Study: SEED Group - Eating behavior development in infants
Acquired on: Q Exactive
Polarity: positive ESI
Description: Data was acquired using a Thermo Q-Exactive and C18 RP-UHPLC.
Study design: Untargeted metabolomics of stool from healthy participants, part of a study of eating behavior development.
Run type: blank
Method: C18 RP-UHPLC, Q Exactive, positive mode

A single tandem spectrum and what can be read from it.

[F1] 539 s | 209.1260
dominant (over 25%)	209.1260 [C9H18N2NaO2+ (precursor)]
intermediate (5 to 25%)	164.1058	112.0755 [C6H10NO+]
minor (up to 5%)	140.0709 [C7H10NO2+]	84.0808 [C5H10N+]	75.9303
-> Likely formula C9H18N2O2 ([M+Na]+, ion C9H18N2NaO2+). This ion alone may not settle the call. Confidence 0.88.
